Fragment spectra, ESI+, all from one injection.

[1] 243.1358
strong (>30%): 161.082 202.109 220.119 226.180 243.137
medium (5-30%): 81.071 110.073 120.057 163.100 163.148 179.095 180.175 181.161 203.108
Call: Composition C12H15N6+; not identified further. Another ion of the same compound would help confirm this. Much of the strong signal is not assigned to this ion. Observed at 5.9 min.

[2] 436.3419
strong (>30%): 149.023 [C8H5O3+]
medium (5-30%): 150.028 167.034 [C8H7O4+]
Call: Likely formula C26H42O4 ([M+NH4]+, ion C26H46NO4+). Likely class: Benzene and substituted derivatives. Confidence 0.84. Observed at 9.0 min.
Possible structures for C26H42O4 [M+NH4]+ (probability): 10% Dinonyl phthalate, CCCCCCCCCOC(=O)c1ccccc1C(=O)OCCCCCCCCC; 3% dinonan-2-yl benzene-1,3-dicarboxylate, CCCCCCCC(C)OC(=O)c1cccc(C(=O)OC(C)CCCCCCC)c1; 3% Di(2,6-dimethyl-4-heptyl) phthalate, CC(C)CC(CC(C)C)OC(=O)c1ccccc1C(=O)OC(CC(C)C)CC(C)C; 84% something else

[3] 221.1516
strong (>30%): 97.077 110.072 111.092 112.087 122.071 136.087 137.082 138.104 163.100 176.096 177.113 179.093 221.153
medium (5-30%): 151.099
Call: Neutral losses: C2H7N to 176.096. Fragments with one fitting formula: 112.087 C5H10N3+, 110.072 C5H8N3+. No confident formula. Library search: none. Observed at 6.9 min.

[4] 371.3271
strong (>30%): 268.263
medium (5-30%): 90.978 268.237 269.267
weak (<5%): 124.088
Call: Composition C21H43N2O3+; not identified further. Observed at 4.9 min.

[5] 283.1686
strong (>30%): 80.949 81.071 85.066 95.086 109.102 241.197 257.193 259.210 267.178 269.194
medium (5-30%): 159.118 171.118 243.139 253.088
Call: No confident formula. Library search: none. Observed at 5.2 min.

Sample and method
Source given for the study: drinking fountain
MS platform: Q Exactive
Preparation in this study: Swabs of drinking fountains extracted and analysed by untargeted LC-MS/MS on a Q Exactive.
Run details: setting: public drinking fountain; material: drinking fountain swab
Title: Wide MS Course Human Habitat Group 5
